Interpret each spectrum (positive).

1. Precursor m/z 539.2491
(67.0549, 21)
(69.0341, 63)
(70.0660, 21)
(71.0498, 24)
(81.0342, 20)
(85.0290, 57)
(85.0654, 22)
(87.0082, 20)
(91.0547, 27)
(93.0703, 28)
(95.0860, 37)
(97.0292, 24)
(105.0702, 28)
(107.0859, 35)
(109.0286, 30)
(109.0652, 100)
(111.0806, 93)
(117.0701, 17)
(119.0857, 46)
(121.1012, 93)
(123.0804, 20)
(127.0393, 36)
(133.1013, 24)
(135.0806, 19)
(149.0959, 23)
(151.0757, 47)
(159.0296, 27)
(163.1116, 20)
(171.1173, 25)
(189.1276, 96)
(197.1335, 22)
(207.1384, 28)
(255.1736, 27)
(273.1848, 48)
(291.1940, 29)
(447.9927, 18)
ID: Small ions: 171.1173 C13H15+, 163.1116 C11H15O+, 159.0296 C6H7O5+, 151.0757 C9H11O2+, 149.0959 C10H13O+, 135.0806 C9H11O+, 133.1013 C10H13+, 127.0393 C6H7O3+, 123.0804 C8H11O+, 121.1012 C9H13+, 119.0857 C9H11+, 117.0701 C9H9+, 111.0806 C7H11O+, 109.0652 C7H9O+, 109.0286 C6H5O2+, 107.0859 C8H11+, 105.0702 C8H9+, 95.0860 C7H11+, 93.0703 C7H9+, 91.0547 C7H7+, 87.0082 C3H3O3+, 85.0654 C5H9O+, 85.0290 C4H5O2+, 81.0342 C5H5O+, 71.0498 C4H7O+, 69.0341 C4H5O+, 67.0549 C5H7+. Energy setting: 27.5.

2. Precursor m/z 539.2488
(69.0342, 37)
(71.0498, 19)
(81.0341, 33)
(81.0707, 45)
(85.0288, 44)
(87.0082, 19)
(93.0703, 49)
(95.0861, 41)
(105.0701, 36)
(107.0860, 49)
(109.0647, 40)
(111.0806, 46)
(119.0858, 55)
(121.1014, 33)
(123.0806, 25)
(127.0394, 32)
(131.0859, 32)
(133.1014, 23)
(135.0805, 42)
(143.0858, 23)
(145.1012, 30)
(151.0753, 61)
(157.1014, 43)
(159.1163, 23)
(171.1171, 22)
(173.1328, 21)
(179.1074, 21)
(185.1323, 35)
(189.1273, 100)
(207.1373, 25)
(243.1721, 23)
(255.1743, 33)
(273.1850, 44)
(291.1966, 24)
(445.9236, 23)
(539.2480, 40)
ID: Ion formula probably C27H39O11+. Energy setting: 27.5.
Peaks:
69.0342 C4H5O+
71.0498 C4H7O+
81.0341 C5H5O+
81.0707 C6H9+
85.0288 C4H5O2+
87.0082 C3H3O3+
93.0703 C7H9+
95.0861 C7H11+
105.0701 C8H9+
107.0860 C8H11+
109.0647 C7H9O+
111.0806 C7H11O+
119.0858 C9H11+
121.1014 C9H13+
123.0806 C8H11O+
127.0394 C6H7O3+
131.0859 C10H11+
133.1014 C10H13+
135.0805 C9H11O+
143.0858 C11H11+
145.1012 C11H13+
151.0753 C9H11O2+
157.1014 C12H13+
159.1163 C12H15+
171.1171 C13H15+
173.1328 C13H17+
179.1074 C11H15O2+
185.1323 C14H17+
189.1273 C13H17O+
255.1743 C18H23O+
273.1850 C18H25O2+
291.1966 C18H27O3+
539.2480 C27H39O11+ precursor

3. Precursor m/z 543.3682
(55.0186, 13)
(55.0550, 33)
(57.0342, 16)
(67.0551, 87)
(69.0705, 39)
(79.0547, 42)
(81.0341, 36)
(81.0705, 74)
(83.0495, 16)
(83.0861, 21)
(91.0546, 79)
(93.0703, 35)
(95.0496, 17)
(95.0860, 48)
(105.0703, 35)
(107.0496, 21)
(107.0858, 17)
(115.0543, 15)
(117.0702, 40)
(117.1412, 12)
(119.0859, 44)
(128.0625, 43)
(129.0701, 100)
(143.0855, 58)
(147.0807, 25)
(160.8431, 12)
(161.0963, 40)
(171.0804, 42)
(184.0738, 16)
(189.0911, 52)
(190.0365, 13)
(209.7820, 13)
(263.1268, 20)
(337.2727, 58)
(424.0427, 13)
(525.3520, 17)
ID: Ion formula probably C33H51O6+. Energy setting: 27.5.
Peaks:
55.0186 C3H3O+
55.0550 C4H7+
57.0342 C3H5O+
67.0551 C5H7+
69.0705 C5H9+
79.0547 C6H7+
81.0341 C5H5O+
81.0705 C6H9+
83.0495 C5H7O+
83.0861 C6H11+
91.0546 C7H7+
93.0703 C7H9+
95.0496 C6H7O+
95.0860 C7H11+
105.0703 C8H9+
107.0496 C7H7O+
107.0858 C8H11+
115.0543 C9H7+
117.0702 C9H9+
119.0859 C9H11+
128.0625 C10H8+•
129.0701 C10H9+
143.0855 C11H11+
147.0807 C10H11O+
161.0963 C11H13O+
171.0804 C12H11O+
184.0738 C9H12O4+•
189.0911 C12H13O2+

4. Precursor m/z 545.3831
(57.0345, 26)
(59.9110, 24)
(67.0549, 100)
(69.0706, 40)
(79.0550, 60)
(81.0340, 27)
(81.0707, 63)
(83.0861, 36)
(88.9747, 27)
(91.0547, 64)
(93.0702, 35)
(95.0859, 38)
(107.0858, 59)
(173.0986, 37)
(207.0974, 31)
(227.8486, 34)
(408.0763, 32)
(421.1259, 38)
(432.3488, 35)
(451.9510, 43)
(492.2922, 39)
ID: Ion formula probably C33H53O6+. Energy setting: 27.5.
Peaks:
57.0345 C3H5O+
67.0549 C5H7+
69.0706 C5H9+
79.0550 C6H7+
81.0340 C5H5O+
81.0707 C6H9+
83.0861 C6H11+
91.0547 C7H7+
93.0702 C7H9+
95.0859 C7H11+
107.0858 C8H11+

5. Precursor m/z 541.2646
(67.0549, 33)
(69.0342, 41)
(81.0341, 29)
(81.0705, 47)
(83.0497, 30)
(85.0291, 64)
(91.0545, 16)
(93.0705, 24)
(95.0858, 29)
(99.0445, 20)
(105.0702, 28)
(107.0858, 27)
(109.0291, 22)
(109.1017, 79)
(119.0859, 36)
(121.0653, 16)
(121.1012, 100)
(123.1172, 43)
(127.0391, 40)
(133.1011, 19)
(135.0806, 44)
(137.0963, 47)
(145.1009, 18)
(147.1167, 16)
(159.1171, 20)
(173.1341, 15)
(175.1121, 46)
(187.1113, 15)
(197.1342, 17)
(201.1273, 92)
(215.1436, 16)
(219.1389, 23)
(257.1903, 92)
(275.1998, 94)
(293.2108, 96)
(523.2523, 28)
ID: C27H41O11+; most likely C27H40O11 as [M+H]+. No structure assigned. Energy setting: 27.5.
Peaks:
67.0549 C5H7+
69.0342 C4H5O+
81.0341 C5H5O+
81.0705 C6H9+
83.0497 C5H7O+
85.0291 C4H5O2+
91.0545 C7H7+
93.0705 C7H9+
95.0858 C7H11+
99.0445 C5H7O2+
105.0702 C8H9+
107.0858 C8H11+
109.0291 C6H5O2+
109.1017 C8H13+
119.0859 C9H11+
121.0653 C8H9O+
121.1012 C9H13+
123.1172 C9H15+
127.0391 C6H7O3+
133.1011 C10H13+
135.0806 C9H11O+
137.0963 C9H13O+
145.1009 C11H13+
147.1167 C11H15+
159.1171 C12H15+
175.1121 C12H15O+
187.1113 C13H15O+
201.1273 C14H17O+
215.1436 C15H19O+
219.1389 C14H19O2+
257.1903 C18H25O+
293.2108 C18H29O3+

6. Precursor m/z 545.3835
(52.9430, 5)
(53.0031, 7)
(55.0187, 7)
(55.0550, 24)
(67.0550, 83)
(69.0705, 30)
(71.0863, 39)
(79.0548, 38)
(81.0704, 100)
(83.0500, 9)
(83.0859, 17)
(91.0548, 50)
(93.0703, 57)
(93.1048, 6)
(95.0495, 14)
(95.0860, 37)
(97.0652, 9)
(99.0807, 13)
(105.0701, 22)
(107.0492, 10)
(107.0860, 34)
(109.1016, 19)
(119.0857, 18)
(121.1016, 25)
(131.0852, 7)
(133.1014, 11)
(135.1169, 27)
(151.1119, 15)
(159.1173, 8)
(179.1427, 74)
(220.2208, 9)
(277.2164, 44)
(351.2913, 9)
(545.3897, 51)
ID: Small ions: 159.1173 C12H15+, 151.1119 C10H15O+, 135.1169 C10H15+, 133.1014 C10H13+, 121.1016 C9H13+, 119.0857 C9H11+, 109.1016 C8H13+, 107.0860 C8H11+, 107.0492 C7H7O+, 105.0701 C8H9+, 99.0807 C6H11O+, 97.0652 C6H9O+, 95.0860 C7H11+, 95.0495 C6H7O+, 93.0703 C7H9+, 91.0548 C7H7+, 83.0859 C6H11+, 81.0704 C6H9+, 79.0548 C6H7+, 69.0705 C5H9+. Energy setting: 27.5.

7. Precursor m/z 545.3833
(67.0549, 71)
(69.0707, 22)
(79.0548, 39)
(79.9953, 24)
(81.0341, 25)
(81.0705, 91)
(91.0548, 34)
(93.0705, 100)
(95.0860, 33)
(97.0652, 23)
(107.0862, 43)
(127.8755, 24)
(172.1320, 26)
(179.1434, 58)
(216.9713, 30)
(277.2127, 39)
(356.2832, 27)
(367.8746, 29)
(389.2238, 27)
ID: Small ions: 107.0862 C8H11+, 97.0652 C6H9O+, 95.0860 C7H11+, 93.0705 C7H9+, 91.0548 C7H7+, 81.0705 C6H9+, 81.0341 C5H5O+, 79.0548 C6H7+, 67.0549 C5H7+. Energy setting: 27.5.

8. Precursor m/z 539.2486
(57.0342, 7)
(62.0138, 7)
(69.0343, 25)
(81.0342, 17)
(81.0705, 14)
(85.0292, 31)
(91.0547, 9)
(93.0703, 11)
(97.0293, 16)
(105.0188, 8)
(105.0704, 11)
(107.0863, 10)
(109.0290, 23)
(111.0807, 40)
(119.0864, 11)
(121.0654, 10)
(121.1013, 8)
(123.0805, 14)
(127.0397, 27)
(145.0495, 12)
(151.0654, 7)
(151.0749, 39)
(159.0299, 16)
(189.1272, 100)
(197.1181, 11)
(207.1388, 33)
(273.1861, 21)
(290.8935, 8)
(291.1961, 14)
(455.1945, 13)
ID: Small ions: 127.0397 C6H7O3+, 123.0805 C8H11O+, 121.1013 C9H13+, 121.0654 C8H9O+, 111.0807 C7H11O+, 109.0290 C6H5O2+, 105.0704 C8H9+, 105.0188 C3H5O4+, 93.0703 C7H9+, 91.0547 C7H7+, 81.0705 C6H9+, 81.0342 C5H5O+. Energy setting: 27.5.

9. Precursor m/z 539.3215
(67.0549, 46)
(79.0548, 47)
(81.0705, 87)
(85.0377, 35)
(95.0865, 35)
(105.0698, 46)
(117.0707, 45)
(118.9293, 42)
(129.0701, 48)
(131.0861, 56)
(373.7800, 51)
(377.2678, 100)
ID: Ion formula probably C29H47O9+. Energy setting: 27.5.
Peaks:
67.0549 C5H7+
79.0548 C6H7+
81.0705 C6H9+
95.0865 C7H11+
105.0698 C8H9+
117.0707 C9H9+
129.0701 C10H9+
131.0861 C10H11+
Structure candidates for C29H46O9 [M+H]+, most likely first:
CCC(O)C(C)C(=O)OCC(C)C=CC=C(C)C1OC(=O)CC(O)CCC(C)(O)C(OC(C)=O)C=CC1C (0.11)
not listed (0.89)

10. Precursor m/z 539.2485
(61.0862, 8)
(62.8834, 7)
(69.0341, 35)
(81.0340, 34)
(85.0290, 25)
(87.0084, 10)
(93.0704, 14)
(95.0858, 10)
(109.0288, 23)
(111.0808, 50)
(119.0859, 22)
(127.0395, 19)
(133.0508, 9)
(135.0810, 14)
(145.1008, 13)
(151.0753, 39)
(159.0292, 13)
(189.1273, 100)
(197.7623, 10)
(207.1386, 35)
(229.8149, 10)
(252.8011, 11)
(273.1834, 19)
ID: Candidate ion formulas, none certain: C27H39O11+, score 0.81. Top candidate: [M+H]+ of C27H38O11. If C27H39O11+: main product ions: 207.1386 C13H19O2+, 189.1273 C13H17O+, 159.0292 C6H7O5+, 151.0753 C9H11O2+, 145.1008 C11H13+, 135.0810 C9H11O+, 133.0508 C5H9O4+, 127.0395 C6H7O3+, 119.0859 C9H11+, 111.0808 C7H11O+, 109.0288 C6H5O2+, 95.0858 C7H11+, 93.0704 C7H9+, 87.0084 C3H3O3+, 85.0290 C4H5O2+, 81.0340 C5H5O+, 69.0341 C4H5O+. Energy setting: 27.5.

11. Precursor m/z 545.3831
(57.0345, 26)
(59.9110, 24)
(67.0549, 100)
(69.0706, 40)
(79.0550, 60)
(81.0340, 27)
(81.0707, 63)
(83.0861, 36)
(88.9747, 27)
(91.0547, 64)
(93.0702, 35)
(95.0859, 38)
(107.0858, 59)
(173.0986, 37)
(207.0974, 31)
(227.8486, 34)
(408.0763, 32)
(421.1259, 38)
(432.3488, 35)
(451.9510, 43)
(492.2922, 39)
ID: Ion formula probably C33H53O6+. Energy setting: 27.5.
Peaks:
57.0345 C3H5O+
67.0549 C5H7+
69.0706 C5H9+
79.0550 C6H7+
81.0340 C5H5O+
81.0707 C6H9+
83.0861 C6H11+
91.0547 C7H7+
93.0702 C7H9+
95.0859 C7H11+
107.0858 C8H11+

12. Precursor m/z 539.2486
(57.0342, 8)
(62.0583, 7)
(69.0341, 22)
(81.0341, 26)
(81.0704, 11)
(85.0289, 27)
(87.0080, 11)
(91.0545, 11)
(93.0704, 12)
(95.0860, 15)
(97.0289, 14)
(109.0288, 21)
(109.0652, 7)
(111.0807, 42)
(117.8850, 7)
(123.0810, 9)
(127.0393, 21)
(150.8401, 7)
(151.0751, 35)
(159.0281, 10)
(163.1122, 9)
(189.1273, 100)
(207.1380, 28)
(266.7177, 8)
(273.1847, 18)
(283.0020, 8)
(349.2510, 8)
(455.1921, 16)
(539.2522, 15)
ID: Small ions: 163.1122 C11H15O+, 127.0393 C6H7O3+, 123.0810 C8H11O+, 111.0807 C7H11O+, 109.0652 C7H9O+, 109.0288 C6H5O2+, 97.0289 C5H5O2+, 95.0860 C7H11+, 93.0704 C7H9+, 91.0545 C7H7+, 87.0080 C3H3O3+, 85.0289 C4H5O2+, 81.0704 C6H9+, 81.0341 C5H5O+, 69.0341 C4H5O+. Energy setting: 27.5.

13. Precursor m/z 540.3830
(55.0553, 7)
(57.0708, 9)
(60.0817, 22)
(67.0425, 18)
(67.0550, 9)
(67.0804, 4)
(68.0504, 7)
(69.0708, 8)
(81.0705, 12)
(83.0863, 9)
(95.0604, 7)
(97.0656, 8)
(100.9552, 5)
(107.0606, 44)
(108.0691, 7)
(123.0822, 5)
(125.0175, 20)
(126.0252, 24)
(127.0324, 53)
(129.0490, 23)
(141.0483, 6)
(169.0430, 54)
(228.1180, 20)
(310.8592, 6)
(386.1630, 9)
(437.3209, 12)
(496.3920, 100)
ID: Small ions: 107.0606 C6H7N2+, 95.0604 C5H7N2+, 81.0705 C6H9+. Energy setting: 27.5.

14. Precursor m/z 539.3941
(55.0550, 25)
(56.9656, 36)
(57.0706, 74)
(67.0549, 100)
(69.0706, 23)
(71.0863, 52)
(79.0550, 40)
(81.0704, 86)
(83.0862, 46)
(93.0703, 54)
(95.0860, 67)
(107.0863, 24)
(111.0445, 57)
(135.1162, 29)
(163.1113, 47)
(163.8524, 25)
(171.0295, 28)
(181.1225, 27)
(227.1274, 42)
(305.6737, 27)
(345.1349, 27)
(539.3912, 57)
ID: Small ions: 171.0295 C7H7O5+, 111.0445 C6H7O2+, 107.0863 C8H11+, 95.0860 C7H11+, 93.0703 C7H9+, 83.0862 C6H11+, 81.0704 C6H9+, 67.0549 C5H7+. Energy setting: 27.5.

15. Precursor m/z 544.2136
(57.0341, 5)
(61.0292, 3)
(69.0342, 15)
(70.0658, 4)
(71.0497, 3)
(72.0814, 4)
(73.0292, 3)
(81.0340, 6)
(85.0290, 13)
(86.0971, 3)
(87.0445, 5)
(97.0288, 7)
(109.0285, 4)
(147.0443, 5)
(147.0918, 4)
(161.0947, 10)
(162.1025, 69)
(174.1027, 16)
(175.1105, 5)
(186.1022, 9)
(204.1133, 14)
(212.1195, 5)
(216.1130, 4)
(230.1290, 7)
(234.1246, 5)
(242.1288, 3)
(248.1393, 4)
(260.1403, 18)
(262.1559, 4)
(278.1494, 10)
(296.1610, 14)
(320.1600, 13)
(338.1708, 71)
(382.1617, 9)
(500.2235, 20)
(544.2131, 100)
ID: Neutral losses: C6H10O5 to 382.1617. Small ions: 174.1027 C10H12N3+, 162.1025 C9H12N3+, 147.0918 C9H11N2+, 109.0285 C6H5O2+, 97.0288 C5H5O2+, 87.0445 C4H7O2+, 85.0290 C4H5O2+, 81.0340 C5H5O+, 72.0814 C4H10N+, 70.0658 C4H8N+. Energy setting: 27.5.

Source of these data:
Organism listed for the study: Physcomitrium patens
Mass spectrometer: Q Exactive
Data set: Reference metabolome of Physcomitrium patens, several tissues, redundant spectra removed
